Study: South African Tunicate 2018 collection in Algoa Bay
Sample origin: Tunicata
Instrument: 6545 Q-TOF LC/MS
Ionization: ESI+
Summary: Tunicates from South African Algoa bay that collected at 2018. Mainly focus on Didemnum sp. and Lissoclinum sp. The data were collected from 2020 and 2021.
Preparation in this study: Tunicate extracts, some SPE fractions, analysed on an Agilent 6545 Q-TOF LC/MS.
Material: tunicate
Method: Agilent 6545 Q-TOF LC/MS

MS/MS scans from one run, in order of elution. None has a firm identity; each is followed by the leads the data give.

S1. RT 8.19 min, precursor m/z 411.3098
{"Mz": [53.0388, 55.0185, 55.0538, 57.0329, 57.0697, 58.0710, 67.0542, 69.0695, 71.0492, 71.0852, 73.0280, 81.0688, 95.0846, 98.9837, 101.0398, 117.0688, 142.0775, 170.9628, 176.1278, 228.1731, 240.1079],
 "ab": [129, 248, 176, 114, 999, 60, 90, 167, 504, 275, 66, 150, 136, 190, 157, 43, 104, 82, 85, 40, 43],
 "assignment": ["C4H5+", "C3H3O+", "C4H7+", "C3H5O+", "C4H9+", "", "C5H7+", "C5H9+", "C4H7O+", "C5H11+", "C3H5O2+", "", "C7H11+", "", "", "", "C11H10+•", "", "", "", ""]}
Tentative composition C24H43O5+.

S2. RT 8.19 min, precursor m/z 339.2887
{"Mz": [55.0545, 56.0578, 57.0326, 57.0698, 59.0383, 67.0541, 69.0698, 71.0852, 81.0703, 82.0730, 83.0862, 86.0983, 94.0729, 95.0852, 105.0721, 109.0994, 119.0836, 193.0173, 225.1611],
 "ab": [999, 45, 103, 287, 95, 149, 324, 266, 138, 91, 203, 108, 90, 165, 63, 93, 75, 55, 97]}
By mass alone: 95.0852 C7H11+, 83.0862 C6H11+, 81.0703 C6H9+, 71.0852 C5H11+, 69.0698 C5H9+, 67.0541 C5H7+, 57.0698 C4H9+, 57.0326 C3H5O+, 55.0545 C4H7+. No formula scored well. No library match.

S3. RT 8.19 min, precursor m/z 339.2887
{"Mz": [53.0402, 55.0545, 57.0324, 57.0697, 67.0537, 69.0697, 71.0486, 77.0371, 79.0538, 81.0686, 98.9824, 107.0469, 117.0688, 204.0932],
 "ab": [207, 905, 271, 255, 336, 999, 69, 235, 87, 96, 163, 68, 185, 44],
 "assignment": ["", "C4H7+", "", "C4H9+", "C5H7+", "C5H9+", "C4H7O+", "", "C6H7+", "", "", "", "C9H9+", ""]}
Ion C21H39O3+, likely [M+H]+ of C21H38O3; structure open.
Candidates for C21H38O3 [M+H]+, with the chance of each: Glycidyl oleate, CCCCCCCCC=CCCCCCCCC(=O)OCC1CO1: 0.36; other: 0.64

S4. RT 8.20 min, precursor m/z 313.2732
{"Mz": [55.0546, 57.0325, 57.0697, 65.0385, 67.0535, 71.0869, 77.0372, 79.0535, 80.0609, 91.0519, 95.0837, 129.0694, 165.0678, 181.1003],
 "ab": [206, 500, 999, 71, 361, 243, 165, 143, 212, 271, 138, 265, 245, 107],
 "assignment": ["C4H7+", "C3H5O+", "C4H9+", "C5H5+", "C5H7+", "", "", "C6H7+", "", "", "", "", "", ""]}
Composition C19H37O3+; not identified further. This scan alone may not settle the call.

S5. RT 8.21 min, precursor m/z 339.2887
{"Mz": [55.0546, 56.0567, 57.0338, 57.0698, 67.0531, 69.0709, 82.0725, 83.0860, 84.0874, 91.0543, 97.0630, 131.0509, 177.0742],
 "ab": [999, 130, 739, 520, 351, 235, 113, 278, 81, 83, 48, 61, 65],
 "assignment": ["C4H7+", "", "C3H5O+", "C4H9+", "", "", "", "C6H11+", "", "C7H7+", "", "", ""]}
Ion C21H39O3+, likely [M+H]+ of C21H38O3; structure open.
Candidates for C21H38O3 [M+H]+, with the chance of each: Glycidyl oleate, CCCCCCCCC=CCCCCCCCC(=O)OCC1CO1: 0.36; other: 0.64

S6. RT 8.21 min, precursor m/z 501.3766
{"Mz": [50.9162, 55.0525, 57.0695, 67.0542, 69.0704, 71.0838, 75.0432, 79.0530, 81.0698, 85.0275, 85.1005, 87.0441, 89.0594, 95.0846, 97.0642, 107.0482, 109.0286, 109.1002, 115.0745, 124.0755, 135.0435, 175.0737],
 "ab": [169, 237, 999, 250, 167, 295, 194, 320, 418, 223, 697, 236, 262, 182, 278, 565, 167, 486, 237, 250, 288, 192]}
By mass alone: 109.1002 C8H13+, 109.0286 C6H5O2+, 95.0846 C7H11+, 89.0594 C4H9O2+, 87.0441 C4H7O2+, 85.1005 C6H13+, 85.0275 C4H5O2+, 81.0698 C6H9+, 75.0432 C3H7O2+, 69.0704 C5H9+, 67.0542 C5H7+, 57.0695 C4H9+. Formula candidates: C32H53O2S+ (74% of fragment height); C28H53O7+ (74% of fragment height). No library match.

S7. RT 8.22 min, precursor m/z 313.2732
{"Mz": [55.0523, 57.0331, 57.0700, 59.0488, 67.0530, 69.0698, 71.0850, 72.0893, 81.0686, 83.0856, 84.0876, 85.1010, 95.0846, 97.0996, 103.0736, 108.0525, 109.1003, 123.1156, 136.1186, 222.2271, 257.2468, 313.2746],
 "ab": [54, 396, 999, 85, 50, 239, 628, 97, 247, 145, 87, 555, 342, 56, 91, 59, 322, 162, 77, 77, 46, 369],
 "assignment": ["", "C3H5O+", "C4H9+", "C3H7O+", "", "C5H9+", "C5H11+", "", "", "C6H11+", "", "C6H13+", "C7H11+", "", "", "", "C8H13+", "", "", "", "C16H33O2+", "precursor"]}
Probably MG 16:0, C19H38O4, as [M+H-H2O]+.

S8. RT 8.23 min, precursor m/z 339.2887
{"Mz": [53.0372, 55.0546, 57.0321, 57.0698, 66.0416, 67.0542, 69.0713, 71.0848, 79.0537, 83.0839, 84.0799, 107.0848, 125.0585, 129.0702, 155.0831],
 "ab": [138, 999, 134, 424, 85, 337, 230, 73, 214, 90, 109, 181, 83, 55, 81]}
By mass alone: 129.0702 C10H9+, 107.0848 C8H11+, 84.0799 C5H10N+, 79.0537 C6H7+, 71.0848 C5H11+, 67.0542 C5H7+, 57.0698 C4H9+, 55.0546 C4H7+. No formula scored well. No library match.

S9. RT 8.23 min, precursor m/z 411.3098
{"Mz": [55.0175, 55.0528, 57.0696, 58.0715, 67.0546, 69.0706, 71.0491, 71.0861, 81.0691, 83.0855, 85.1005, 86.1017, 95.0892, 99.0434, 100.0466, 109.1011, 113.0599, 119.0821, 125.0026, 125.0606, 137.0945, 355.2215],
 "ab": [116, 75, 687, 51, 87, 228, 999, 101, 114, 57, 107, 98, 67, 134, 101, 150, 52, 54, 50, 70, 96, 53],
 "assignment": ["C3H3O+", "", "C4H9+", "", "C5H7+", "C5H9+", "C4H7O+", "C5H11+", "C6H9+", "C6H11+", "C6H13+", "", "", "C5H7O2+", "", "C8H13+", "C6H9O2+", "", "", "C7H9O2+", "", ""]}
Tentative composition C24H43O5+.

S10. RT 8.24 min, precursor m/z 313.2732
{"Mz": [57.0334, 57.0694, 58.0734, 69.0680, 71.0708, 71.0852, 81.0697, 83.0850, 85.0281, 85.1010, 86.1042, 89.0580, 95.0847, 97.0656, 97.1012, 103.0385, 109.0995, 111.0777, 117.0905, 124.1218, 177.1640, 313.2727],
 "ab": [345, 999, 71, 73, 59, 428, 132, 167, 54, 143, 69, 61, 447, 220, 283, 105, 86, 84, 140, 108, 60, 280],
 "assignment": ["C3H5O+", "C4H9+", "", "", "", "C5H11+", "C6H9+", "C6H11+", "C4H5O2+", "C6H13+", "", "", "C7H11+", "C6H9O+", "C7H13+", "C4H7O3+", "", "", "C6H13O2+", "", "", "precursor"]}
Probably MG 16:0, C19H38O4, as [M+H-H2O]+.

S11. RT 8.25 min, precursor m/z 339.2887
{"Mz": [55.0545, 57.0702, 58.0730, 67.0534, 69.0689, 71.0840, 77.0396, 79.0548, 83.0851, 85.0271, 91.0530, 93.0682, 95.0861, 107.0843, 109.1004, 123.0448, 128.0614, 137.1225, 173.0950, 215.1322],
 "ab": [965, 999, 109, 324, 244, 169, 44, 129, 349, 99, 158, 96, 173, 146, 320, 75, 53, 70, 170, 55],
 "assignment": ["C4H7+", "C4H9+", "", "C5H7+", "C5H9+", "", "", "C6H7+", "C6H11+", "", "", "", "C7H11+", "", "C8H13+", "C7H7O2+", "", "", "", ""]}
Ion C21H39O3+, likely [M+H]+ of C21H38O3; structure open.
Candidates for C21H38O3 [M+H]+, with the chance of each: Glycidyl oleate, CCCCCCCCC=CCCCCCCCC(=O)OCC1CO1: 0.35; other: 0.65

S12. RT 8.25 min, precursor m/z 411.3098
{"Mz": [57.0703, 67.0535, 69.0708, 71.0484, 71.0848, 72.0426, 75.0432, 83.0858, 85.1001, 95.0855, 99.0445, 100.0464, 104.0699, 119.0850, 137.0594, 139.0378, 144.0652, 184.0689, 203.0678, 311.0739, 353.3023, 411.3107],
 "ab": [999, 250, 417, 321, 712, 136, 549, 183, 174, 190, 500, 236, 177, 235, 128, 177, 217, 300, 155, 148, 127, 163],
 "assignment": ["C4H9+", "C5H7+", "C5H9+", "C4H7O+", "C5H11+", "", "C3H7O2+", "C6H11+", "", "C7H11+", "C5H7O2+", "", "", "C9H11+", "C8H9O2+", "", "", "", "", "", "", "precursor"]}
Tentative composition C24H43O5+.

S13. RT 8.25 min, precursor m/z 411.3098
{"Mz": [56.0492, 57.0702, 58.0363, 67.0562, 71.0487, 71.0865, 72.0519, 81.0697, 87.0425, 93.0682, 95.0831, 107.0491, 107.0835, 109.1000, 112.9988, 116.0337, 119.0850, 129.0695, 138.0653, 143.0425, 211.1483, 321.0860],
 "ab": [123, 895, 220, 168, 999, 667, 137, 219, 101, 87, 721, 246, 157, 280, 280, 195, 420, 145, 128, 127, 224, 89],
 "assignment": ["", "C4H9+", "", "", "C4H7O+", "C5H11+", "", "C6H9+", "", "", "", "C7H7O+", "", "", "", "", "C9H11+", "C10H9+", "", "", "C16H19+", ""]}
Tentative composition C24H43O5+.
Candidates for C24H44O6 [M+H-H2O]+, with the chance of each: Stearolac, CCCCCCCCCCCCCCCCCC(=O)OC(C)C(=O)OC(C)C(=O)O: 0.30; other: 0.70

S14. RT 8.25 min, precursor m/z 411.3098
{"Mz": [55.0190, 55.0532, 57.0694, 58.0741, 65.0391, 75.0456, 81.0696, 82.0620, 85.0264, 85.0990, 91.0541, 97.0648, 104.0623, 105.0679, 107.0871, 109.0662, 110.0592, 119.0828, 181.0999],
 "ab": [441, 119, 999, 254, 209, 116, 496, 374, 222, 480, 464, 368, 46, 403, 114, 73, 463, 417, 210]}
Tentative composition C24H43O5+. This scan alone may not settle the call.

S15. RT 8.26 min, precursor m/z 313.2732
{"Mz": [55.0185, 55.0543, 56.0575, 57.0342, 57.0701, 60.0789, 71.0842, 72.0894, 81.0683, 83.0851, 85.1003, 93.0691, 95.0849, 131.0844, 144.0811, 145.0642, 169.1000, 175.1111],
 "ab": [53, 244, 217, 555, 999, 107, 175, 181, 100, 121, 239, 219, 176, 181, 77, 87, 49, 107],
 "assignment": ["C3H3O+", "C4H7+", "", "C3H5O+", "C4H9+", "", "", "", "", "C6H11+", "C6H13+", "C7H9+", "C7H11+", "", "", "", "", ""]}
Composition C19H37O3+; not identified further.

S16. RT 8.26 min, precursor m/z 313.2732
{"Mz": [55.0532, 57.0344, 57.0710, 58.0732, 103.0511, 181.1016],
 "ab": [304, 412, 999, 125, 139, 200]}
Composition C19H37O3+; not identified further. This scan alone may not settle the call.

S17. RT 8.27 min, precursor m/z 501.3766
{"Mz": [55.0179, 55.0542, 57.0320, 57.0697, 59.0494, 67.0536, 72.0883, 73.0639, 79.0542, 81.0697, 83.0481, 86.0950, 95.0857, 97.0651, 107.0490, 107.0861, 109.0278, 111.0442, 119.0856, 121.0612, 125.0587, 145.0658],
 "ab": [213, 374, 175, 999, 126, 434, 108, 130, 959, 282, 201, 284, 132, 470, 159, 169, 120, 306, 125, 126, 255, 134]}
By mass alone: 119.0856 C9H11+, 111.0442 C6H7O2+, 107.0861 C8H11+, 97.0651 C6H9O+, 95.0857 C7H11+, 81.0697 C6H9+, 79.0542 C6H7+, 67.0536 C5H7+, 59.0494 C3H7O+, 57.0697 C4H9+, 55.0542 C4H7+, 55.0179 C3H3O+. No formula scored well. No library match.

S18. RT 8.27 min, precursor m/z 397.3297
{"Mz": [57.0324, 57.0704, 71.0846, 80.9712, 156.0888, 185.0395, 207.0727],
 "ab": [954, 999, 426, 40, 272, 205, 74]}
By mass alone: 71.0846 C5H11+, 57.0704 C4H9+. No formula scored well. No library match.

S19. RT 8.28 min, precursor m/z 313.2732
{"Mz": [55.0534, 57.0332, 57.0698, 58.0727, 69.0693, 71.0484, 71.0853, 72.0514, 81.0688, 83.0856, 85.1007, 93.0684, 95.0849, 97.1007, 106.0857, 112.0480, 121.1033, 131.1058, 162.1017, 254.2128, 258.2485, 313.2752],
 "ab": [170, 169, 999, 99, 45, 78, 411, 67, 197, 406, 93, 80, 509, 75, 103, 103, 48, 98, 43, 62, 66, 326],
 "assignment": ["C4H7+", "C3H5O+", "C4H9+", "", "C5H9+", "C4H7O+", "C5H11+", "", "C6H9+", "C6H11+", "C6H13+", "", "C7H11+", "C7H13+", "", "", "", "C7H15O2+", "", "", "", "precursor"]}
Probably MG 16:0, C19H38O4, as [M+H-H2O]+.

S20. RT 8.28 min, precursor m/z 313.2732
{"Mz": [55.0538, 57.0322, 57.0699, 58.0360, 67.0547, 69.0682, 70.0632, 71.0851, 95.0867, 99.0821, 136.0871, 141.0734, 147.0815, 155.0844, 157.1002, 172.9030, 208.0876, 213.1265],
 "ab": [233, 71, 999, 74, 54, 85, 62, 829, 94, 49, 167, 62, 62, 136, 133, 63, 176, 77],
 "assignment": ["C4H7+", "", "C4H9+", "", "C5H7+", "", "", "C5H11+", "", "", "", "", "", "", "", "", "", ""]}
Composition C19H37O3+; not identified further.

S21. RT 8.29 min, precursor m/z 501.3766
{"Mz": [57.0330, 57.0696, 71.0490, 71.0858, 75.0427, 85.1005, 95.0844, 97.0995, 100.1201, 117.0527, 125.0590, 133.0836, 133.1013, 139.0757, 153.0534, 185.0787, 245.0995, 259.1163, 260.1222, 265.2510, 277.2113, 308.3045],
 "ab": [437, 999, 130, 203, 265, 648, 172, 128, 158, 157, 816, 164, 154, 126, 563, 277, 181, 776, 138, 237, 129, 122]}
By mass alone: 133.1013 C10H13+, 85.1005 C6H13+, 71.0858 C5H11+, 57.0696 C4H9+, 57.0330 C3H5O+. No formula scored well. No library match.

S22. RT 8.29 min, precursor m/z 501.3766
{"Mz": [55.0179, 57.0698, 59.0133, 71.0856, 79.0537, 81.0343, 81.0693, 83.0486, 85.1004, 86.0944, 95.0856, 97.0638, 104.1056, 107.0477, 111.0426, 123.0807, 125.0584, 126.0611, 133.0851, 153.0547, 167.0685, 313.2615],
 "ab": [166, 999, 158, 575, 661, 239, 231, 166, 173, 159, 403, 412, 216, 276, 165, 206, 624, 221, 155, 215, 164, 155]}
By mass alone: 153.0547 C8H9O3+, 123.0807 C8H11O+, 95.0856 C7H11+, 85.1004 C6H13+, 81.0693 C6H9+, 81.0343 C5H5O+, 79.0537 C6H7+, 71.0856 C5H11+, 59.0133 C2H3O2+, 57.0698 C4H9+, 55.0179 C3H3O+. No formula scored well. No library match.
